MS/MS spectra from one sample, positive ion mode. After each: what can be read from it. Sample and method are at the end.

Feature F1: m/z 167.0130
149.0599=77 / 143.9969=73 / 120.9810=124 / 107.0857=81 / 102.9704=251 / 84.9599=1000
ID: Reads as inorganic or metal-containing ion. (p = 0.80). Eluted at 3.7 min.

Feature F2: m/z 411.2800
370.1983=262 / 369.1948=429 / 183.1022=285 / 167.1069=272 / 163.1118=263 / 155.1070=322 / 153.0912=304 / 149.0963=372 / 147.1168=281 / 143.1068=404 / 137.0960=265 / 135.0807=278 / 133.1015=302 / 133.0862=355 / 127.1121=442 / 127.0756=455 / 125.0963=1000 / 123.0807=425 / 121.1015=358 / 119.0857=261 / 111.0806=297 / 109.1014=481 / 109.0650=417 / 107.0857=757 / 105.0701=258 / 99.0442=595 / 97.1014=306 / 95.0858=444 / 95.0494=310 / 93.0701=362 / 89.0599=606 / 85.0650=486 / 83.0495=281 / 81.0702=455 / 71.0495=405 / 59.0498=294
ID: Small ions: 163.1118 C11H15O+, 155.1070 C9H15O2+, 149.0963 C10H13O+, 147.1168 C11H15+, 143.1068 C8H15O2+, 137.0960 C9H13O+, 127.1121 C8H15O+, 127.0756 C7H11O2+, 119.0857 C9H11+, 111.0806 C7H11O+, 109.1014 C8H13+, 109.0650 C7H9O+, 107.0857 C8H11+, 105.0701 C8H9+, 99.0442 C5H7O2+, 97.1014 C7H13+, 95.0858 C7H11+, 95.0494 C6H7O+, 93.0701 C7H9+, 89.0599 C4H9O2+, 85.0650 C5H9O+, 83.0495 C5H7O+, 81.0702 C6H9+, 71.0495 C4H7O+, 59.0498 C3H7O+. Possible markers: 89.0599 (polyethylene glycol unit). Eluted at 3.8 min.

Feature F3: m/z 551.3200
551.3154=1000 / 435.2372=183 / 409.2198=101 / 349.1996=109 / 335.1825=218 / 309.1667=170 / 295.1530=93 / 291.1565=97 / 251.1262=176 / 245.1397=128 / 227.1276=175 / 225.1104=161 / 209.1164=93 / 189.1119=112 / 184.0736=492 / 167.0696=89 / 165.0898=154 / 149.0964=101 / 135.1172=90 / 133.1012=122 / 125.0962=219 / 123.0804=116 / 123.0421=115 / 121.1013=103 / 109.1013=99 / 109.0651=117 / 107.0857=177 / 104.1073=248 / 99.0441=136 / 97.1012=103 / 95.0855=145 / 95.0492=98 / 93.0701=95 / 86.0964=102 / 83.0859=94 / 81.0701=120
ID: Small ions: 149.0964 C10H13O+, 135.1172 C10H15+, 109.1013 C8H13+, 109.0651 C7H9O+, 107.0857 C8H11+, 104.1073 C5H14NO+, 99.0441 C5H7O2+, 97.1012 C7H13+, 95.0855 C7H11+, 95.0492 C6H7O+, 93.0701 C7H9+, 86.0964 C5H12N+, 83.0859 C6H11+, 81.0701 C6H9+. Possible markers: 104.1073 (choline). Eluted at 3.8 min.

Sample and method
Species: Homo sapiens
Instrument: Q Exactive
Sample metadata: method: C18 positive ESI, Q Exactive; material: arm skin; clinical group: healthy; extract: ethanol-water (9:1)
Title: Amerindians UrbanizationGradient
